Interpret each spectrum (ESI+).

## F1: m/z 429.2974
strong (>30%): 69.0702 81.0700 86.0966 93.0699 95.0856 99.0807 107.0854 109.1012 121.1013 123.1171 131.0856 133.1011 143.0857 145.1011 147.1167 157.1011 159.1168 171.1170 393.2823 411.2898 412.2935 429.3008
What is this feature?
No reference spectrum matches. No formula scored well. Low-mass fragments fit 171.1170 C13H15+, 159.1168 C12H15+, 157.1011 C12H13+, 147.1167 C11H15+, 145.1011 C11H13+, 143.0857 C11H11+, 133.1011 C10H13+, 131.0856 C10H11+, 123.1171 C9H15+, 121.1013 C9H13+, 109.1012 C8H13+, 107.0854 C8H11+, 95.0856 C7H11+, 93.0699 C7H9+, 86.0966 C5H12N+, 81.0700 C6H9+, 69.0702 C5H9+. Retention 3.3 min.

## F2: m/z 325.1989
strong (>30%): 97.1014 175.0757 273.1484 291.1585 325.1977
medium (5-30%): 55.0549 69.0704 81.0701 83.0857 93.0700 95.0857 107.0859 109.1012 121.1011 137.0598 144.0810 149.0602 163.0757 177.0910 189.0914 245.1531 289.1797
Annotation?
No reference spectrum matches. No formula scored well. Low-mass fragments fit 144.0810 C10H10N+, 121.1011 C9H13+, 109.1012 C8H13+, 107.0859 C8H11+, 97.1014 C7H13+, 95.0857 C7H11+, 93.0700 C7H9+, 83.0857 C6H11+, 81.0701 C6H9+, 69.0704 C5H9+, 55.0549 C4H7+. Retention 3.3 min.

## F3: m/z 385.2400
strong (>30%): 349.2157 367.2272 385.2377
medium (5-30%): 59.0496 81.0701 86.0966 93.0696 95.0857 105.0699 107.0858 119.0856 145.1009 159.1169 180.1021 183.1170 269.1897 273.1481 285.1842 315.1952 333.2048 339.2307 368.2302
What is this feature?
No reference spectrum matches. No formula scored well. Low-mass fragments fit 159.1169 C12H15+, 145.1009 C11H13+, 119.0856 C9H11+, 107.0858 C8H11+, 105.0699 C8H9+, 95.0857 C7H11+, 93.0696 C7H9+, 86.0966 C5H12N+, 81.0701 C6H9+, 59.0496 C3H7O+. Retention 3.3 min.

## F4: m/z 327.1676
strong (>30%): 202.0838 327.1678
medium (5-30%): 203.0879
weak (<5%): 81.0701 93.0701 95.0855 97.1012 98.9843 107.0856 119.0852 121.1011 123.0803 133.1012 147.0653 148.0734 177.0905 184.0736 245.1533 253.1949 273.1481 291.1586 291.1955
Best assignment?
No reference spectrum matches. No formula scored well. Low-mass fragments fit 97.1012 C7H13+, 95.0855 C7H11+. Retention 3.4 min.

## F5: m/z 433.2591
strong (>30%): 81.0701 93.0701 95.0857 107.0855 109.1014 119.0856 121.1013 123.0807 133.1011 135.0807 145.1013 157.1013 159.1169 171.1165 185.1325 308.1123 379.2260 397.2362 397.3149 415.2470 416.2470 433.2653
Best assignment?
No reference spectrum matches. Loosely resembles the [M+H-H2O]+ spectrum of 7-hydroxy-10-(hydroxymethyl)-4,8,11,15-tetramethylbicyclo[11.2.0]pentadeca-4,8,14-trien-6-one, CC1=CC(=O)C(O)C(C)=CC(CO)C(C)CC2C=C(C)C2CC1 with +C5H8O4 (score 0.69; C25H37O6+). Ranked ion formulas (unconfirmed): C25H37O6+, score 0.87. Under C25H37O6+: main product ions: 415.2470 C25H35O5+, 397.2362 C25H33O4+, 379.2260 C25H31O3+, 185.1325 C14H17+, 171.1165 C13H15+, 159.1169 C12H15+, 157.1013 C12H13+, 145.1013 C11H13+, 135.0807 C9H11O+, 133.1011 C10H13+, 123.0807 C8H11O+, 121.1013 C9H13+, 119.0856 C9H11+, 109.1014 C8H13+, 107.0855 C8H11+, 95.0857 C7H11+, 93.0701 C7H9+, 81.0701 C6H9+. Precursor loses H2O to 415.2470, 2 H2O to 397.2362, 3 H2O to 379.2260. Retention 3.4 min.

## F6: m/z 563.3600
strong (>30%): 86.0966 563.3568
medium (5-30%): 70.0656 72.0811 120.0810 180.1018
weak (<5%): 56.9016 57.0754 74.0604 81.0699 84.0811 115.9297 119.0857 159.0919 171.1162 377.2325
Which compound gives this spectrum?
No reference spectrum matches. No formula scored well. Low-mass fragments fit 120.0810 C8H10N+, 119.0857 C9H11+, 86.0966 C5H12N+, 84.0811 C5H10N+, 81.0699 C6H9+, 74.0604 C3H8NO+, 72.0811 C4H10N+, 70.0656 C4H8N+. Retention 3.4 min.

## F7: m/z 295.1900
strong (>30%): 139.0502 231.1746 [C16H23O+ (loss of CH2O2 + H2O)] 277.1796 [C17H25O3+ (loss of H2O)]
medium (5-30%): 67.0547 [C5H7+] 81.0701 [C6H9+] 83.0856 [C6H11+] 93.0699 [C7H9+] 95.0855 [C7H11+] 97.1012 [C7H13+ (loss of C10H14O4)] 107.0860 [C8H11+ (loss of C9H16O4)] 109.1013 [C8H13+ (loss of C9H14O4)] 121.1012 [C9H13+ (loss of C8H14O4)] 135.0803 [C9H11O+ (loss of C8H16O3)] 149.0965 [C10H13O+ (loss of C7H14O3)] 169.1048 213.1633 [C16H21+ (loss of CH6O4)] 232.1784 249.1846 [C16H25O2+ (loss of CH2O2)] 253.1451 [C14H21O4+ (loss of C3H6)] 259.1330 277.2148 278.1814
What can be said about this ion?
Ion C17H27O4+, likely [M+H]+ of C17H26O4; structure open. Estimated probability 0.88. Retention 3.4 min.

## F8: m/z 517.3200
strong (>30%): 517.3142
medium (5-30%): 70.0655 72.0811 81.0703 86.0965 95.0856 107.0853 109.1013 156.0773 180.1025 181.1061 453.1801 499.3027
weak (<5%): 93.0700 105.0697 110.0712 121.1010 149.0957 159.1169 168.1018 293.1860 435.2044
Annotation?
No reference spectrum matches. No formula scored well. Low-mass fragments fit 159.1169 C12H15+, 121.1010 C9H13+, 109.1013 C8H13+, 107.0853 C8H11+, 105.0697 C8H9+, 95.0856 C7H11+, 93.0700 C7H9+, 86.0965 C5H12N+, 81.0703 C6H9+, 72.0811 C4H10N+, 70.0655 C4H8N+. Retention 3.4 min.

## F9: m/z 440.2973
strong (>30%): 81.0701 [C6H9+] 95.0856 [C7H11+] 109.1013 [C8H13+] 351.2325 [C24H31O2+ (loss of H11NO4)] 369.2429 [C24H33O3+ (loss of H9NO3)] 370.2451 387.2539 [C24H35O4+ (loss of 2 H2O + NH3)] 405.2657 [C24H37O5+ (loss of H2O + NH3)]
medium (5-30%): 86.0967 90.9766 93.0698 [C7H9+] 107.0856 [C8H11+] 119.0856 [C9H11+] 121.1011 [C9H13+] 145.1009 [C11H13+] 157.1013 [C12H13+] 197.1326 [C15H17+] 209.1328 [C16H17+] 243.1377 323.2370 [C23H31O+ (loss of CH11NO5)] 333.2213 388.2568
What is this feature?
Ion formula probably C24H42NO6+. Likely class: Steroids and steroid derivatives. A better scan would help confirm this. Estimated probability 0.87. Retention 3.4 min.

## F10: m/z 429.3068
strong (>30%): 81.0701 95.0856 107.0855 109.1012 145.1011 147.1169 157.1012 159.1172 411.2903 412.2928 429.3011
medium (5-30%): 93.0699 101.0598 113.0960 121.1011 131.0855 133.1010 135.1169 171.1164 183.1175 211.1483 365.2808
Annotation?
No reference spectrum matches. No formula scored well. Low-mass fragments fit 159.1172 C12H15+, 157.1012 C12H13+, 147.1169 C11H15+, 145.1011 C11H13+, 135.1169 C10H15+, 133.1010 C10H13+, 131.0855 C10H11+, 121.1011 C9H13+, 109.1012 C8H13+, 107.0855 C8H11+, 95.0856 C7H11+, 93.0699 C7H9+, 81.0701 C6H9+. Retention 3.4 min.

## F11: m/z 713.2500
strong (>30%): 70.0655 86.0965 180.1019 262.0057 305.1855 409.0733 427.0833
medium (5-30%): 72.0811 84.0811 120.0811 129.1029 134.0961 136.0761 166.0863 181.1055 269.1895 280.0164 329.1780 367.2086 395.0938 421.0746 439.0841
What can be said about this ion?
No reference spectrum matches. No formula scored well. Low-mass fragments fit 134.0961 C9H12N+, 129.1029 C6H13N2O+, 120.0811 C8H10N+, 86.0965 C5H12N+, 84.0811 C5H10N+, 72.0811 C4H10N+, 70.0655 C4H8N+. Retention 3.4 min.

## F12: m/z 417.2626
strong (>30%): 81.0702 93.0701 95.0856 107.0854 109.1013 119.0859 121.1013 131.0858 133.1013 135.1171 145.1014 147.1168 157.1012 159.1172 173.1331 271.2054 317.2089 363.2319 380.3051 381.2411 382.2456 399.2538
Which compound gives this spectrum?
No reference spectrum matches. No formula scored well. Precursor loses H2O to 399.2538, 2 H2O to 381.2411, 3 H2O to 363.2319, C6H10O4 to 271.2054. Low-mass fragments fit 173.1331 C13H17+, 159.1172 C12H15+, 157.1012 C12H13+, 147.1168 C11H15+, 145.1014 C11H13+, 135.1171 C10H15+, 133.1013 C10H13+, 131.0858 C10H11+, 121.1013 C9H13+, 119.0859 C9H11+, 109.1013 C8H13+, 107.0854 C8H11+, 95.0856 C7H11+, 93.0701 C7H9+, 81.0702 C6H9+. Retention 3.4 min.

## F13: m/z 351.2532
strong (>30%): 95.0856 [C7H11+] 107.0856 [C8H11+] 133.1012 [C10H13+] 147.1169 [C11H15+] 257.1900 [C18H25O+ (loss of C3H10O3)] 269.1898 [C19H25O+ (loss of C2H10O3)] 287.2000 [C19H27O2+ (loss of C2H8O2)] 297.2209 [C21H29O+ (loss of 3 H2O)] 303.1950 [C19H27O3+ (loss of C2H8O)] 315.1951 315.2318 [C21H31O2+ (loss of 2 H2O)] 333.2057 333.2429 [C21H33O3+ (loss of H2O)]
medium (5-30%): 81.0701 [C6H9+] 93.0699 [C7H9+] 109.1013 [C8H13+] 121.1012 [C9H13+] 145.1012 [C11H13+] 159.1169 [C12H15+ (loss of C9H20O4)] 175.1119 [C12H15O+ (loss of C9H20O3)] 251.1795 [C19H23+ (loss of C2H12O4)] 304.1987
Which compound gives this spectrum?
Ion formula probably C21H35O4+. Estimated probability 0.57. Retention 3.4 min.
Ranked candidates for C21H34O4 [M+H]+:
13% 3alpha,20alpha,21-Trihydroxy-5beta-pregnane-11-one, CC12CC(=O)C3C(CCC4CC(O)CCC43C)C1CCC2C(O)CO
6% Pregnanetriolone, CC(O)C1(O)CCC2C3CCC4CC(O)CCC4(C)C3C(=O)CC21C
81% not listed

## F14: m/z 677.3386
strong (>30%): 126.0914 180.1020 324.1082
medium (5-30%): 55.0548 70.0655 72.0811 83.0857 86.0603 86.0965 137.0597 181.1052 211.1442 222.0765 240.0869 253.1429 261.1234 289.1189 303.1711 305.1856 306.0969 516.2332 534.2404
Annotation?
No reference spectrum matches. No formula scored well. Low-mass fragments fit 86.0965 C5H12N+, 86.0603 C4H8NO+, 83.0857 C6H11+, 72.0811 C4H10N+, 70.0655 C4H8N+, 55.0548 C4H7+. Retention 3.5 min.

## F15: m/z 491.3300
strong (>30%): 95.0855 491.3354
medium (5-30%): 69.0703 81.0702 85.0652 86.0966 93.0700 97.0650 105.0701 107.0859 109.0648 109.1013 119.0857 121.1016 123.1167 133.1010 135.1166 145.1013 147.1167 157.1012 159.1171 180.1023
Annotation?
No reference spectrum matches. Ranked ion formulas (unconfirmed): C28H47N2O3S+, score 0.22. Low-mass fragments fit 159.1171 C12H15+, 157.1012 C12H13+, 147.1167 C11H15+, 145.1013 C11H13+, 135.1166 C10H15+, 133.1010 C10H13+, 123.1167 C9H15+, 121.1016 C9H13+, 119.0857 C9H11+, 109.1013 C8H13+, 107.0859 C8H11+, 105.0701 C8H9+, 95.0855 C7H11+, 93.0700 C7H9+, 86.0966 C5H12N+, 81.0702 C6H9+, 69.0703 C5H9+. Retention 3.5 min.

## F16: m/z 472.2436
strong (>30%): 287.1382 [C16H19N2O3+ (loss of C9H15NO3)] 347.1596 [C18H23N2O5+ (loss of C7H11NO)] 472.2442 [C25H34N3O6+ precursor]
medium (5-30%): 81.0700 [C6H9+] 83.0858 [C6H11+] 93.0699 [C7H9+] 95.0856 [C7H11+] 107.0855 [C8H11+] 109.1013 [C8H13+] 121.1011 [C9H13+] 123.1170 [C9H15+] 125.0963 [C8H13O+] 126.0913 [C7H12NO+] 145.1013 [C11H13+] 147.1169 [C11H15+] 159.1169 [C12H15+] 180.1021 [C10H14NO2+] 269.1286 [C16H17N2O2+] 288.1417 329.1500 [C18H21N2O4+ (loss of C7H13NO2)] 330.1288 346.1516 [C18H22N2O5+•]
Annotation?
Ion formula probably C25H34N3O6+. Estimated probability 0.59. Retention 3.5 min.

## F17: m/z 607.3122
strong (>30%): 180.1020 [C10H14NO2+] 303.1697 [C17H23N2O3+]
medium (5-30%): 124.0758 [C7H10NO+] 181.1054 304.1730
weak (<5%): 164.0706 182.0811 301.1546
Which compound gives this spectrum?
Ion formula probably C33H43N4O7+. Likely class: Tetrapyrroles and derivatives. Estimated probability 0.89. Retention 3.5 min.

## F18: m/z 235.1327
strong (>30%): 137.0598 [C8H9O2+ (loss of C6H10O)] 191.0885
medium (5-30%): 138.0633 182.0832
weak (<5%): 56.9653 81.0701 93.0699 170.0832 173.0785 190.0935 217.1250 235.1334 [C14H19O3+ precursor]
Which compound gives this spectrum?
Ion C14H19O3+, likely [M+H]+ of C14H18O3; structure open. Estimated probability 0.90. Retention 3.5 min.

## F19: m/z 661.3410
strong (>30%): 72.0811 [C4H10N+] 86.0966 [C5H12N+] 126.0913 [C7H12NO+] 137.0599 [C8H9O2+] 180.1023 [C10H14NO2+] 182.1175 [C10H16NO2+] 236.0918 [C12H14NO4+] 253.1432 280.0811 [C13H14NO6+] 303.1707 [C17H23N2O3+] 329.1826 333.1444 [C17H21N2O5+] 518.2487 [C26H36N3O8+ (loss of C7H13NO2)]
medium (5-30%): 70.0655 [C4H8N+] 164.0707 [C9H10NO2+] 176.0704 [C10H10NO2+] 186.1126 [C9H16NO3+] 195.1492 [C11H19N2O+] 235.1331 [C14H19O3+] 289.1543 [C16H21N2O3+] 307.2012 [C17H27N2O3+] 458.2255
Identity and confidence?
Ion formula probably C33H49N4O10+. Estimated probability 0.70. Retention 3.5 min.

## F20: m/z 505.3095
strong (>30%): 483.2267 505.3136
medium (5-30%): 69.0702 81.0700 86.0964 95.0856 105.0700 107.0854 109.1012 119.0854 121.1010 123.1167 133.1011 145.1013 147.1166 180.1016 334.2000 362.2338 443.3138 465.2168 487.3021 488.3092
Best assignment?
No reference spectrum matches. No formula scored well. Low-mass fragments fit 147.1166 C11H15+, 145.1013 C11H13+, 133.1011 C10H13+, 123.1167 C9H15+, 121.1010 C9H13+, 119.0854 C9H11+, 109.1012 C8H13+, 107.0854 C8H11+, 105.0700 C8H9+, 95.0856 C7H11+, 86.0964 C5H12N+, 81.0700 C6H9+, 69.0702 C5H9+. Retention 3.5 min.

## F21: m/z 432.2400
strong (>30%): 69.0703 [C5H9+] 81.0700 [C6H9+] 93.0700 [C7H9+] 95.0856 [C7H11+] 105.0702 [C8H9+] 107.0856 [C8H11+] 109.1012 [C8H13+] 119.0858 [C9H11+] 121.1012 [C9H13+] 133.1014 [C10H13+] 135.1171 [C10H15+] 145.1013 [C11H13+] 147.1169 [C11H15+] 157.1014 [C12H13+] 159.1169 [C12H15+] 211.1487 [C16H19+] 240.1054 [C12H18NO2S+ (loss of C9H20O4)] 304.1204 [C13H22NO5S+ (loss of C8H16O)] 395.2985 413.3061 414.2307 [C21H36NO5S+ (loss of H2O)] 432.2414 [C21H38NO6S+ precursor]
Annotation?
Ion formula probably C21H38NO6S+. Estimated probability 0.50. Retention 3.5 min.

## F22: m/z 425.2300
strong (>30%): 353.2479 371.2582 425.2299 [C24H34NaO5+ precursor]
medium (5-30%): 81.0701 [C6H9+] 95.0857 [C7H11+] 107.0859 [C8H11+] 109.1012 [C8H13+] 121.1010 [C9H13+] 145.1012 [C11H13+] 147.1169 [C11H15+] 159.1173 [C12H15+] 185.1329 [C14H17+] 227.1796 [C17H23+ (loss of C7H11NaO5)] 243.1377 [C16H19O2+ (loss of C8H15NaO3)] 307.2410 335.2380 354.2507 355.2625 372.2612 389.2695 390.2697 408.1801
What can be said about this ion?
Tentatively Dehydrocholic acid, CC(CCC(=O)O)C1CCC2C3C(=O)CC4CC(=O)CCC4(C)C3CC(=O)C12C or a related isomer (C24H34O5, [M+Na]+). Estimated probability 0.59. Retention 3.6 min.
Ranked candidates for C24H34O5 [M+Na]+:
11% Dehydrocholic acid, CC(CCC(=O)O)C1CCC2C3C(=O)CC4CC(=O)CCC4(C)C3CC(=O)C12C
8% Telocinobufagin, CC12CCC(O)CC1(O)CCC1C2CCC2(C)C(c3ccc(=O)oc3)CCC12O
8% Gamabufotalin, CC12CCC(O)CC1CCC1C2C(O)CC2(C)C(c3ccc(=O)oc3)CCC12O
6% 12alpha-hydroxybufalin, CC12CCC(O)CC1CCC1C2CC(O)C2(C)C(c3ccc(=O)oc3)CCC12O
5% Bufogenin B, CC12CCC(O)CC1CCC1C2CCC2(C)C(c3ccc(=O)oc3)C(O)CC12O
62% not listed

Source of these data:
Sample origin: Rattus norvegicus
MS platform: Q Exactive
Preparation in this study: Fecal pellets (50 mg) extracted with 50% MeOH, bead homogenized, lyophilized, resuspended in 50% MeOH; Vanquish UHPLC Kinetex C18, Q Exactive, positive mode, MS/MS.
Sample: material: feces
Data set: ONR RatStudy
Repository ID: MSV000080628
